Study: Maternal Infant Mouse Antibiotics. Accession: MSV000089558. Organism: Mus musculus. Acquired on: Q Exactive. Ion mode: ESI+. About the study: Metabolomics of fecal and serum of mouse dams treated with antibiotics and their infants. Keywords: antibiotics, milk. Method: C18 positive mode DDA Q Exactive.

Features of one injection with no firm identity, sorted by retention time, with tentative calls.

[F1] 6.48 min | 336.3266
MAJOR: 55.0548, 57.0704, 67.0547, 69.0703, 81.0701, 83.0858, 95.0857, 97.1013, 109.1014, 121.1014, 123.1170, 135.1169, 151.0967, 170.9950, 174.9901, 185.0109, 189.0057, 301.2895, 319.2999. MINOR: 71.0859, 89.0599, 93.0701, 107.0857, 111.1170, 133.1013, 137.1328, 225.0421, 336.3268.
A weak lead: FA 22:2 amide, C22H41NO, [M+H]+. (p = 0.59).
Peaks: 55.0548 = C4H7+; 57.0704 = C4H9+; 67.0547 = C5H7+; 69.0703 = C5H9+; 71.0859 = C5H11+; 81.0701 = C6H9+; 83.0858 = C6H11+; 93.0701 = C7H9+; 95.0857 = C7H11+; 97.1013 = C7H13+; 107.0857 = C8H11+; 109.1014 = C8H13+; 111.1170 = C8H15+; 121.1014 = C9H13+; 123.1170 = C9H15+; 133.1013 = C10H13+; 135.1169 = C10H15+; 137.1328 = C10H17+; 301.2895 = C22H37+ loss of H2O + NH3; 319.2999 = C22H39O+ loss of NH3; 336.3268 = C22H42NO+ (precursor)

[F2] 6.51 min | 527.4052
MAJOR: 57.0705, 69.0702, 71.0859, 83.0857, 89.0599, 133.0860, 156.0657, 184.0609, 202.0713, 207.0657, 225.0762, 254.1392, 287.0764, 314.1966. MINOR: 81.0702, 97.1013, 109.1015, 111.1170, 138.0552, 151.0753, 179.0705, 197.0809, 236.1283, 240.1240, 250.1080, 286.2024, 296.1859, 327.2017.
Low-mass fragments fit 156.0657 C7H10NO3+, 138.0552 C7H8NO2+, 133.0860 C6H13O3+, 111.1170 C8H15+, 109.1015 C8H13+, 97.1013 C7H13+, 89.0599 C4H9O2+, 83.0857 C6H11+, 81.0702 C6H9+, 71.0859 C5H11+, 69.0702 C5H9+. Often a marker: 133.0860 (polyethylene glycol unit), 89.0599 (polyethylene glycol unit); isomers are possible.

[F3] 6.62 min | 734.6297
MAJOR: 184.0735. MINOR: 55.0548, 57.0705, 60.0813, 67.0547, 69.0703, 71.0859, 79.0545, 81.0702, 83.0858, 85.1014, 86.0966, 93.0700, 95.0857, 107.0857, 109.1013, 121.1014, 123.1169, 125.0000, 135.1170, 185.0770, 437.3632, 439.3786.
Low-mass fragments fit 109.1013 C8H13+, 95.0857 C7H11+, 86.0966 C5H12N+, 81.0702 C6H9+, 71.0859 C5H11+, 67.0547 C5H7+.

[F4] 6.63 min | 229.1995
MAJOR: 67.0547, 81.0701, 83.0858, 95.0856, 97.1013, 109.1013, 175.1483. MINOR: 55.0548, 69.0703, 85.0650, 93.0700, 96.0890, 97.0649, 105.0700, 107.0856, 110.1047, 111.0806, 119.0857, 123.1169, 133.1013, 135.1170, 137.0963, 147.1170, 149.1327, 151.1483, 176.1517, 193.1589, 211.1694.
Ion formula C13H26NO2+; adduct and structure open. The selected precursor is its M+1 isotope peak. (p = 0.98)

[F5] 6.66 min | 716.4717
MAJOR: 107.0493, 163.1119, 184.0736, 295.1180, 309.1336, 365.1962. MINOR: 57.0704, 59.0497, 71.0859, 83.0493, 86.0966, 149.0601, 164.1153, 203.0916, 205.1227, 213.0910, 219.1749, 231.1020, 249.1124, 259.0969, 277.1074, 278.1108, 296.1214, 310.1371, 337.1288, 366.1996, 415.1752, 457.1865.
Low-mass fragments fit 163.1119 C11H15O+, 107.0493 C7H7O+, 86.0966 C5H12N+, 83.0493 C5H7O+, 71.0859 C5H11+, 59.0497 C3H7O+, 57.0704 C4H9+.

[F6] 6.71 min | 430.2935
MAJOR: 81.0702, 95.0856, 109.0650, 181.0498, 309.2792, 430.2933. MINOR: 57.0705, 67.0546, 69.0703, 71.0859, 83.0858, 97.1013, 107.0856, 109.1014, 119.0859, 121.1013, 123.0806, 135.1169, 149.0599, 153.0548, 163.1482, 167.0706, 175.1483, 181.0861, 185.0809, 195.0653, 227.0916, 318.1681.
Ion C24H41NNaO4+, likely [M+Na]+ of C24H41NO4; structure open. Another ion of the same compound would help confirm this. (p = 0.84).
Peaks: 57.0705 = C4H9+; 67.0546 = C5H7+; 69.0703 = C5H9+; 71.0859 = C5H11+; 81.0702 = C6H9+; 83.0858 = C6H11+; 95.0856 = C7H11+; 97.1013 = C7H13+; 107.0856 = C8H11+; 109.0650 = C7H9O+; 109.1014 = C8H13+; 119.0859 = C9H11+; 121.1013 = C9H13+; 123.0806 = C8H11O+; 135.1169 = C10H15+; 149.0599 = C9H9O2+; 153.0548 = C8H9O3+; 163.1482 = C12H19+; 167.0706 = C9H11O3+; 175.1483 = C13H19+; 181.0498 = C9H9O4+; 181.0861 = C10H13O3+; 185.0809 = C9H13O4+; 195.0653 = C10H11O4+; 309.2792 = C20H37O2+; 318.1681 = C16H25NNaO4+; 430.2933 = C24H41NNaO4+ (precursor)

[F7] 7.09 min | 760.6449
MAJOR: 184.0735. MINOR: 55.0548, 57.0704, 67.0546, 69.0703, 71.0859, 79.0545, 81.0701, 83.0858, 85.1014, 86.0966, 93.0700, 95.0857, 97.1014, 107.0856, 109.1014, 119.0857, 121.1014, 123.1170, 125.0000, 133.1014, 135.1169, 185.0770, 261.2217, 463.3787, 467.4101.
Low-mass fragments fit 135.1169 C10H15+, 109.1014 C8H13+, 95.0857 C7H11+, 93.0700 C7H9+, 86.0966 C5H12N+, 81.0701 C6H9+, 71.0859 C5H11+, 67.0546 C5H7+, 57.0704 C4H9+.

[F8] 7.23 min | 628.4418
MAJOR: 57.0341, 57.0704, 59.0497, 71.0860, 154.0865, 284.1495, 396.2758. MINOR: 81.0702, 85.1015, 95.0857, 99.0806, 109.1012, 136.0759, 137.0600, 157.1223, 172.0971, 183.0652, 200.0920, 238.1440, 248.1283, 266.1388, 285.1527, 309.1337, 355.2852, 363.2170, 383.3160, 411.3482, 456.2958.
Ion C34H62NO9+, likely [M+H]+ of C34H61NO9; structure open. (p = 0.80).
Peaks: 57.0341 = C3H5O+; 57.0704 = C4H9+; 59.0497 = C3H7O+; 71.0860 = C5H11+; 81.0702 = C6H9+; 85.1015 = C6H13+; 95.0857 = C7H11+; 99.0806 = C6H11O+; 109.1012 = C8H13+; 136.0759 = C8H10NO+; 137.0600 = C8H9O2+; 154.0865 = C8H12NO2+; 157.1223 = C9H17O2+; 172.0971 = C8H14NO3+; 183.0652 = C9H11O4+; 200.0920 = C9H14NO4+; 238.1440 = C13H20NO3+; 248.1283 = C14H18NO3+; 266.1388 = C14H20NO4+; 284.1495 = C14H22NO5+; 309.1337 = C16H21O6+; 355.2852 = C21H39O4+; 383.3160 = C23H43O4+; 396.2758 = C22H38NO5+; 411.3482 = C25H47O4+; 456.2958 = C24H42NO7+

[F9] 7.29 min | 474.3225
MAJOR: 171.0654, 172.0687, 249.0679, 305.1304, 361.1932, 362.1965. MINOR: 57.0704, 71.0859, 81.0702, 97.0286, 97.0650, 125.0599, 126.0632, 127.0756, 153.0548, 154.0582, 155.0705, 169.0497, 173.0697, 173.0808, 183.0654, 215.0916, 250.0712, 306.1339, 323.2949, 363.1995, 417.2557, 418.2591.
Neutral losses: C4H8 to 418.2591. Low-mass fragments fit 171.0654 C8H11O4+, 169.0497 C8H9O4+, 155.0705 C8H11O3+, 153.0548 C8H9O3+, 125.0599 C7H9O2+, 97.0286 C5H5O2+, 71.0859 C5H11+, 57.0704 C4H9+.

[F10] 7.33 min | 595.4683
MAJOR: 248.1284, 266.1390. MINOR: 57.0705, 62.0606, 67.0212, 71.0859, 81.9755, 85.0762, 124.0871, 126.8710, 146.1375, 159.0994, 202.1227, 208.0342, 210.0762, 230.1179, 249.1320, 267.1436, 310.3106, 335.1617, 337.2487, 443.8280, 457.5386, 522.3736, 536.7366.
Low-mass fragments fit 124.0871 C6H10N3+, 85.0762 C4H9N2+, 71.0859 C5H11+, 62.0606 C2H8NO+.

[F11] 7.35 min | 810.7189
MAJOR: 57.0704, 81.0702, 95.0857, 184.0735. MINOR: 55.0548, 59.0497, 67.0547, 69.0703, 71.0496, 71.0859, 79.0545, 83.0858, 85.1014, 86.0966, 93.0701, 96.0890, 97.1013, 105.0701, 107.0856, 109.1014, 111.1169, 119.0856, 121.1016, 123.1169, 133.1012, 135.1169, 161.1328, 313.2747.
Low-mass fragments fit 135.1169 C10H15+, 133.1012 C10H13+, 123.1169 C9H15+, 121.1016 C9H13+, 109.1014 C8H13+, 107.0856 C8H11+, 97.1013 C7H13+, 95.0857 C7H11+, 93.0701 C7H9+, 86.0966 C5H12N+, 85.1014 C6H13+, 83.0858 C6H11+, 81.0702 C6H9+, 79.0545 C6H7+, 71.0859 C5H11+, 69.0703 C5H9+, 67.0547 C5H7+, 59.0497 C3H7O+, 57.0704 C4H9+.

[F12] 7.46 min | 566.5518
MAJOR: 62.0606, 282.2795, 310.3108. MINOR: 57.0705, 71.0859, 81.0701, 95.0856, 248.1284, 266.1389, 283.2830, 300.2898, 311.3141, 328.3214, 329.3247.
Ion C36H72NO3+, likely [M+H]+ of C36H71NO3; structure open. A better scan would help confirm this. (p = 0.92).
Peaks: 57.0705 = C4H9+; 62.0606 = C2H8NO+; 282.2795 = C18H36NO+; 300.2898 = C18H38NO2+; 310.3108 = C20H40NO+; 328.3214 = C20H42NO2+

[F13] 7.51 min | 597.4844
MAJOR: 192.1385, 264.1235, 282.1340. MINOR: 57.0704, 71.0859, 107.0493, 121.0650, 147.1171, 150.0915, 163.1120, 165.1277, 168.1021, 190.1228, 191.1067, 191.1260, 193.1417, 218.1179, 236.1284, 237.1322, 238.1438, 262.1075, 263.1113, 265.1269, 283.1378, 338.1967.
Ranked ion formulas (unconfirmed): C34H65N2O6+, score 0.89. If C34H65N2O6+: fragments: 282.1340 C14H20NO5+, 264.1235 C14H18NO4+, 262.1075 C14H16NO4+, 236.1284 C13H18NO3+, 218.1179 C13H16NO2+, 192.1385 C12H18NO+, 190.1228 C12H16NO+, 165.1277 C11H17O+, 163.1120 C11H15O+, 150.0915 C9H12NO+, 107.0493 C7H7O+, 71.0859 C5H11+, 57.0704 C4H9+.

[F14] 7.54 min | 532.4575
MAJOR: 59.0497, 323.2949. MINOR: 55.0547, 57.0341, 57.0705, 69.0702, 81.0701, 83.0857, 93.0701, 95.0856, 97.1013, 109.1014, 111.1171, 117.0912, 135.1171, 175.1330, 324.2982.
Ion C30H62NO6+, likely [M+NH4]+ of C30H58O6; structure open. Some main peaks are unassigned, so the spectrum may be mixed.

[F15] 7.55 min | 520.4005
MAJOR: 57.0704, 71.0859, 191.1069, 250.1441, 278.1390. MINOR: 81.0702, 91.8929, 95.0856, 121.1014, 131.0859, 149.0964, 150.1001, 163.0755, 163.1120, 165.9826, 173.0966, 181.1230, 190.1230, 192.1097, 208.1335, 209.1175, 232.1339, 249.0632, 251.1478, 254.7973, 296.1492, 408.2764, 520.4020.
Ion formula probably C31H54NO5+. (p = 0.53).
Peaks: 57.0704 = C4H9+; 71.0859 = C5H11+; 81.0702 = C6H9+; 95.0856 = C7H11+; 121.1014 = C9H13+; 131.0859 = C10H11+; 149.0964 = C10H13O+; 163.1120 = C11H15O+; 173.0966 = C12H13O+; 190.1230 = C12H16NO+; 191.1069 = C12H15O2+; 208.1335 = C12H18NO2+; 209.1175 = C12H17O3+; 232.1339 = C14H18NO2+; 250.1441 = C14H20NO3+; 278.1390 = C15H20NO4+; 296.1492 = C15H22NO5+; 520.4020 = C31H54NO5+ (precursor)

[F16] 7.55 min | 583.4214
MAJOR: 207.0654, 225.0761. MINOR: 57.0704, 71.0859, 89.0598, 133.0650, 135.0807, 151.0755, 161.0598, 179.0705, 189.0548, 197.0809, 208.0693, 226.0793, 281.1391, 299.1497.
Ion formula probably C33H59O8+. Another ion of the same compound would help confirm this. (p = 0.75).
Peaks: 57.0704 = C4H9+; 71.0859 = C5H11+; 133.0650 = C9H9O+; 151.0755 = C9H11O2+; 161.0598 = C10H9O2+; 179.0705 = C10H11O3+; 189.0548 = C11H9O3+; 197.0809 = C10H13O4+; 207.0654 = C11H11O4+; 225.0761 = C11H13O5+; 281.1391 = C15H21O5+

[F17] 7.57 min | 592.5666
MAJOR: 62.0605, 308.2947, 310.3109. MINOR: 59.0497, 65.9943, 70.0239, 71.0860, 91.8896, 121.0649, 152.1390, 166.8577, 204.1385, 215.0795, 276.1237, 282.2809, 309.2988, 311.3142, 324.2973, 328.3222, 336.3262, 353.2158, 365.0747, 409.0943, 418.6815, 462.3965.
Ion formula probably C38H74NO3+. (p = 0.74).
Peaks: 59.0497 = C3H7O+; 62.0605 = C2H8NO+; 71.0860 = C5H11+; 121.0649 = C8H9O+; 204.1385 = C13H18NO+; 308.2947 = C20H38NO+; 310.3109 = C20H40NO+; 328.3222 = C20H42NO2+; 336.3262 = C22H42NO+

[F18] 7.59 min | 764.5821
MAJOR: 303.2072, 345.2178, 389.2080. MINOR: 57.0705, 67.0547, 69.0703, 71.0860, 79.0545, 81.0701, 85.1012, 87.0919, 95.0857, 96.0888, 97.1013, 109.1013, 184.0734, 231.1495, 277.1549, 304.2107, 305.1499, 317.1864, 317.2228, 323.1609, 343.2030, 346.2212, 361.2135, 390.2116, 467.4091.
Low-mass fragments fit 109.1013 C8H13+, 97.1013 C7H13+, 95.0857 C7H11+, 87.0919 C4H11N2+, 85.1012 C6H13+, 81.0701 C6H9+, 79.0545 C6H7+, 71.0860 C5H11+, 69.0703 C5H9+, 67.0547 C5H7+.

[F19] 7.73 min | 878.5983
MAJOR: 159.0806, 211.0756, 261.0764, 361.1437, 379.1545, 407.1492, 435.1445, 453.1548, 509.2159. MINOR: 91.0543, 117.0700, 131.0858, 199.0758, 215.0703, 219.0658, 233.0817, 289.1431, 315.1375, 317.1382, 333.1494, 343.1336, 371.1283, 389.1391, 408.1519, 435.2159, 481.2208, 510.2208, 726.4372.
Low-mass fragments fit 131.0858 C10H11+, 117.0700 C9H9+, 91.0543 C7H7+.
